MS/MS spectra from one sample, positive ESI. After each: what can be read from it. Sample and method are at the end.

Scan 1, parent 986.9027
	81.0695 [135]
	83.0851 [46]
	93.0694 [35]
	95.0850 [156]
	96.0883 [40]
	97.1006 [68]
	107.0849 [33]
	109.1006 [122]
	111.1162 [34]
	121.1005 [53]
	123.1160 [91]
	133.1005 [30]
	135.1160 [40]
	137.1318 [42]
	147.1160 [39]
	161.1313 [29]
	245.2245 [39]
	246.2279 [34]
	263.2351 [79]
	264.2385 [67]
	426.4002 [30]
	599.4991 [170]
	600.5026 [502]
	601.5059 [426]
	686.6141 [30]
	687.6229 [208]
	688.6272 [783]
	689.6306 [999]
Tentative composition C63H118NO6+. What was isolated is the M+2 isotope of that ion. Elutes at 945 s. Energy setting: 27.

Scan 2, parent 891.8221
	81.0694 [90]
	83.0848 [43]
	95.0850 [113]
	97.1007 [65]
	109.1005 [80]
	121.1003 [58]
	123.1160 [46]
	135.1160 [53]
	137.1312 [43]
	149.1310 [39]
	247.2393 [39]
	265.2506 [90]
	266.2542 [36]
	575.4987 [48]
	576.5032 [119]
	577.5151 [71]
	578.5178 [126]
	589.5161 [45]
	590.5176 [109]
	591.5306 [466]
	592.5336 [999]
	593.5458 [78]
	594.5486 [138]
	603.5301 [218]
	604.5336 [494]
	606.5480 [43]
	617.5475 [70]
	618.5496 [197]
The ion is C56H108NO6+. What was isolated is the M+1 isotope of that ion. Elutes at 945 s. Energy setting: 27.

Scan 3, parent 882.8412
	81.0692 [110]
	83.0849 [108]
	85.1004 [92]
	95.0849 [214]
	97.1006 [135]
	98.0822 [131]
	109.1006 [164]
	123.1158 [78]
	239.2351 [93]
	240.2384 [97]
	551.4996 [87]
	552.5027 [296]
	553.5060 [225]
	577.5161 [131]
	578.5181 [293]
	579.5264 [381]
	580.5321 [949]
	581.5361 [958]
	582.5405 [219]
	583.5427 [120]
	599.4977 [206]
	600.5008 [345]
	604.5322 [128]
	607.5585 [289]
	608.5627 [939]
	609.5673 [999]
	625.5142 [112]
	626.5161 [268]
Low-mass fragments fit 123.1158 C9H15+, 109.1006 C8H13+, 97.1006 C7H13+, 95.0849 C7H11+, 85.1004 C6H13+, 83.0849 C6H11+, 81.0692 C6H9+. The spectrum may be mixed. Elutes at 946 s. Energy setting: 27.

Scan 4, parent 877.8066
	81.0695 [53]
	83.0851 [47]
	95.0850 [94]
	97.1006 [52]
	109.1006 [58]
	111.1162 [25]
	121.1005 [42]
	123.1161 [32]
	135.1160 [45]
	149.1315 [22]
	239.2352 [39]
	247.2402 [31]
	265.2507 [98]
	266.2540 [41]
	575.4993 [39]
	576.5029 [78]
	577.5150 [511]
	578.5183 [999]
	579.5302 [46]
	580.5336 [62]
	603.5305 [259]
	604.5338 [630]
The ion is C55H106NO6+. What was isolated is the M+1 isotope of that ion. Elutes at 946 s. Energy setting: 27.

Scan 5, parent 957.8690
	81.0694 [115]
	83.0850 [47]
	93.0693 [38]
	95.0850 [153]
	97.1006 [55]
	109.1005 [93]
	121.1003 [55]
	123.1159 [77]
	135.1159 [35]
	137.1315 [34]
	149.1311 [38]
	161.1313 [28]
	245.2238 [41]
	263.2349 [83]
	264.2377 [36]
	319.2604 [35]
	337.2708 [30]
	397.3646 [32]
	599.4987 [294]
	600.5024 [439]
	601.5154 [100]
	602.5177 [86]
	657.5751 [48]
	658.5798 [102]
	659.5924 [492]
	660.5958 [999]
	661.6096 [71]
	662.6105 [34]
The ion is C61H114NO6+. What was isolated is the M+1 isotope of that ion. Elutes at 947 s. Energy setting: 27.

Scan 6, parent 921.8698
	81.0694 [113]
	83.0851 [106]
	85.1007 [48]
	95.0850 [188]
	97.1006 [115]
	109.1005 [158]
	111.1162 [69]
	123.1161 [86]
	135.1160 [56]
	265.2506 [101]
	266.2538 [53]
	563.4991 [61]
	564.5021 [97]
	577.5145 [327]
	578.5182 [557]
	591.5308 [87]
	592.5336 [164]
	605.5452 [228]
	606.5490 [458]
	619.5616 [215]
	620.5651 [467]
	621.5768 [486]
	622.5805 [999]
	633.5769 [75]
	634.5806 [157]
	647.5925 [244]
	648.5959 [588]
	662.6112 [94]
The ion is C58H114NO6+. What was isolated is the M+1 isotope of that ion. Elutes at 947 s. Energy setting: 27.

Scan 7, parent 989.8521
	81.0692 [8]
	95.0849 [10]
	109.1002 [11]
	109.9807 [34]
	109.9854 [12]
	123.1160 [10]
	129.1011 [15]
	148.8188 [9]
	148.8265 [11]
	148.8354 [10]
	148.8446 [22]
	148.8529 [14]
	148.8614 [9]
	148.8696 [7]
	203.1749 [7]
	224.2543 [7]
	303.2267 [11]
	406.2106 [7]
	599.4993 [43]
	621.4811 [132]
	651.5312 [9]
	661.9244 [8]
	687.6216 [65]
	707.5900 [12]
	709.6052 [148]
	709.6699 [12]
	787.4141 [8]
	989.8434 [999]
Low-mass fragments fit 123.1160 C9H15+, 109.1002 C8H13+, 95.0849 C7H11+, 81.0692 C6H9+. Elutes at 948 s. Energy setting: 27.

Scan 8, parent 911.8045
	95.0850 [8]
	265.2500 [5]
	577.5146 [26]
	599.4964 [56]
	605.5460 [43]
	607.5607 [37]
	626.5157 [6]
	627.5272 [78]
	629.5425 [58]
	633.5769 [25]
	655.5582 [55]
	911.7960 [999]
Ion C57H108NaO6+, likely [M+Na]+ of C57H108O6; structure open. Likely class: Glycerolipids. Elutes at 948 s. Energy setting: 27.
Annotated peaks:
  95.0850: C7H11+
  265.2500: C18H33O+
  599.4964: C37H68NaO4+
  627.5272: C39H72NaO4+
  629.5425: C39H74NaO4+
  655.5582: C41H76NaO4+
  911.7960: precursor

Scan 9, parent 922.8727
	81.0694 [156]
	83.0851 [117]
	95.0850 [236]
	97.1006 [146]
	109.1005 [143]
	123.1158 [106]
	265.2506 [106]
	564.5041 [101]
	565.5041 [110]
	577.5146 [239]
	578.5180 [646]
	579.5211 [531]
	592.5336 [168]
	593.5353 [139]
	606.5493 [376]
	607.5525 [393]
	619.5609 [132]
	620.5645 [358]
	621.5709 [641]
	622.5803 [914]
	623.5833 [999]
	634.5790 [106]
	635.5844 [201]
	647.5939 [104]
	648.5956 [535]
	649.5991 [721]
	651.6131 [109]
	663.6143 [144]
The ion is C58H114NO6+. What was isolated is the M+2 isotope of that ion. Elutes at 951 s. Energy setting: 27.

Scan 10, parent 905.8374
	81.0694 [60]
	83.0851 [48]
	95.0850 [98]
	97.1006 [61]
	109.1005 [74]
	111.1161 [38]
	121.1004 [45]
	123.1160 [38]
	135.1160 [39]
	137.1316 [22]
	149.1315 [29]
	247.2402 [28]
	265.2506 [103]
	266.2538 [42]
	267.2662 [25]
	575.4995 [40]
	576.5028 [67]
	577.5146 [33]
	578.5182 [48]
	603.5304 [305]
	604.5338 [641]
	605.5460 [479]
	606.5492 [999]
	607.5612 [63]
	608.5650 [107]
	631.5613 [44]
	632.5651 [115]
The ion is C57H110NO6+. What was isolated is the M+1 isotope of that ion. Elutes at 952 s. Energy setting: 27.

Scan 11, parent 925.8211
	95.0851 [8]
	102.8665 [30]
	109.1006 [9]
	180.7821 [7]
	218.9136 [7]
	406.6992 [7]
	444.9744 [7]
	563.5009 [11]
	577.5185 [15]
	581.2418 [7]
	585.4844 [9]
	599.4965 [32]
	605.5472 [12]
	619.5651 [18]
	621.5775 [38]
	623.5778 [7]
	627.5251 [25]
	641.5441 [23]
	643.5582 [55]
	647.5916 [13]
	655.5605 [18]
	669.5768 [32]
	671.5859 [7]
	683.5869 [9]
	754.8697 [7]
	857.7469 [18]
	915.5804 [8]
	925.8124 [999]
Tentative composition C58H110NaO6+. Elutes at 952 s. Energy setting: 27.
Annotated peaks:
  95.0851: C7H11+
  109.1006: C8H13+
  563.5009: C36H67O4+
  599.4965: C37H68NaO4+
  605.5472: C39H73O4+
  641.5441: C40H74NaO4+
  643.5582: C40H76NaO4+
  655.5605: C41H76NaO4+
  669.5768: C42H78NaO4+
  925.8124: precursor

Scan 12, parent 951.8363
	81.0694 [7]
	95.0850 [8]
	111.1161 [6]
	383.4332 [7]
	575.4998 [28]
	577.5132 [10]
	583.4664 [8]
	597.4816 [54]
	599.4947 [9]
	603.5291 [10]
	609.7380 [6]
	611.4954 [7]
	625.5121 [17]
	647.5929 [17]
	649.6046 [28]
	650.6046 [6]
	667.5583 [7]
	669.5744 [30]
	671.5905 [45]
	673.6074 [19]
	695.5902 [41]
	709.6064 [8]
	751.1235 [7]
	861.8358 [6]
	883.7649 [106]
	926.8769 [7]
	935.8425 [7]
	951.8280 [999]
Tentative composition C60H112NaO6+. Elutes at 953 s. Energy setting: 27.
Annotated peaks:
  81.0694: C6H9+
  95.0850: C7H11+
  111.1161: C8H15+
  583.4664: C36H64NaO4+
  597.4816: C37H66NaO4+
  611.4954: C38H68NaO4+
  625.5121: C39H70NaO4+
  649.6046: C40H82NaO4+
  667.5583: C42H76NaO4+
  669.5744: C42H78NaO4+
  695.5902: C44H80NaO4+
  709.6064: C45H82NaO4+
  883.7649: C55H104NaO6+ (loss of C5H8)
  951.8280: precursor

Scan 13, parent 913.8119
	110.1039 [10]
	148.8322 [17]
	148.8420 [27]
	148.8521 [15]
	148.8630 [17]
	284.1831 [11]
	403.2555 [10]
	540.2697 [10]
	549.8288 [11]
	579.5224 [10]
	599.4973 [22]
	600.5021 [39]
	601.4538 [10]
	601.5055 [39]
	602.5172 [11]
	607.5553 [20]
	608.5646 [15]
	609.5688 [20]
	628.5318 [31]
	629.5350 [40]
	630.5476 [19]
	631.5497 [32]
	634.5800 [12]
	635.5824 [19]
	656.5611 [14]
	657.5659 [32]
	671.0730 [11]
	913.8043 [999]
Tentative composition C57H108NaO6+. What was isolated is the M+2 isotope of that ion. Elutes at 953 s. Energy setting: 27.

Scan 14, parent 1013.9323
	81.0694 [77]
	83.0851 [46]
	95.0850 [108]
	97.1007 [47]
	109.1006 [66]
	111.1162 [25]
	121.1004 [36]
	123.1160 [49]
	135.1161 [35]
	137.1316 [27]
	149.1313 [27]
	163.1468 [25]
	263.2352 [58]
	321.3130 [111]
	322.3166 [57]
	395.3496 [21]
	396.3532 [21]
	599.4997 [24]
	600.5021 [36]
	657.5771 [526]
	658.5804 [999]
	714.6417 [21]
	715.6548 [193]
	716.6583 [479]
The ion is C65H122NO6+. What was isolated is the M+1 isotope of that ion. Elutes at 955 s. Energy setting: 27.

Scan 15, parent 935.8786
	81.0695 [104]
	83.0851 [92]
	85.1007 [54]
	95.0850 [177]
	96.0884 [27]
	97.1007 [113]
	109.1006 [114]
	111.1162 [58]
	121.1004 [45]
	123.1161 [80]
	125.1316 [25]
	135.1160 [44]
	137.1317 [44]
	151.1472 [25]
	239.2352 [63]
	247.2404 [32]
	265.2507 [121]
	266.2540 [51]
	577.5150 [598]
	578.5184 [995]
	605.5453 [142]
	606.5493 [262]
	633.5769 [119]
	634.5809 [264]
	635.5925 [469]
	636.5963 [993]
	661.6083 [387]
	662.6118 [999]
Tentative composition C58H115N2O6+. This ion alone may not settle the call. Elutes at 956 s. Energy setting: 27.

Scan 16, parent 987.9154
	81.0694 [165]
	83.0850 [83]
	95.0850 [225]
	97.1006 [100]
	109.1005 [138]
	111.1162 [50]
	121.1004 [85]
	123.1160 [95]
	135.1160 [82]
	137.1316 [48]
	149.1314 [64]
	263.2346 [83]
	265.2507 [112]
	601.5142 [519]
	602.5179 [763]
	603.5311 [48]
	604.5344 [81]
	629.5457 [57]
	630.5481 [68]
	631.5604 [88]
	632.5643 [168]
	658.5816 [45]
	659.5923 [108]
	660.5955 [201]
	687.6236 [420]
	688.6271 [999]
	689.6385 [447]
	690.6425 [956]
The ion is C63H120NO6+. What was isolated is the M+1 isotope of that ion. Elutes at 956 s. Energy setting: 27.

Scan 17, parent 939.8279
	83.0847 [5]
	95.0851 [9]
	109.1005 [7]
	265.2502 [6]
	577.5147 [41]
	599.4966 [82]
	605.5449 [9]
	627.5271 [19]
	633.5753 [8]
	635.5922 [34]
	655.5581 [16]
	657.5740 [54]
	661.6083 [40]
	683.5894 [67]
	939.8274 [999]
Tentative composition C59H110NaO6+. Elutes at 956 s. Energy setting: 27.

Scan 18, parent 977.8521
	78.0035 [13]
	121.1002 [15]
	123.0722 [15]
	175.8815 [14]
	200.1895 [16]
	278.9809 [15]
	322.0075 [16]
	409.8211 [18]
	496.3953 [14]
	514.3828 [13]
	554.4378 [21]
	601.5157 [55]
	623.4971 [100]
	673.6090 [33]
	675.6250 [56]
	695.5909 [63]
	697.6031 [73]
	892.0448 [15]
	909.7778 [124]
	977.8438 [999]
The ion is C62H114NaO6+. This ion alone may not settle the call. Elutes at 956 s. Energy setting: 27.

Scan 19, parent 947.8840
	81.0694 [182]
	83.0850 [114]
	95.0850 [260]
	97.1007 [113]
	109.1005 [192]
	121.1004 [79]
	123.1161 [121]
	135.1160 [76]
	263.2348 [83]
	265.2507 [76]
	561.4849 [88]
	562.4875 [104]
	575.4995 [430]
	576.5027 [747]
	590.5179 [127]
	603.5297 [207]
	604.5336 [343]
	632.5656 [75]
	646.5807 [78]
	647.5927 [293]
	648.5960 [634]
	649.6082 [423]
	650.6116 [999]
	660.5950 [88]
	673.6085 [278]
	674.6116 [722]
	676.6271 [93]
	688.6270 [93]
The ion is C60H116NO6+. What was isolated is the M+1 isotope of that ion. Elutes at 957 s. Energy setting: 27.

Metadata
Sample origin: Helicoverpa armigera
MS platform: Thermo Fusion Tribrid Orbitrap
Medium: artificial diet
Time: late response (48 h)
Treatment: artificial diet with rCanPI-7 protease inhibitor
Material: whole larvae
Method: positive mode
Sample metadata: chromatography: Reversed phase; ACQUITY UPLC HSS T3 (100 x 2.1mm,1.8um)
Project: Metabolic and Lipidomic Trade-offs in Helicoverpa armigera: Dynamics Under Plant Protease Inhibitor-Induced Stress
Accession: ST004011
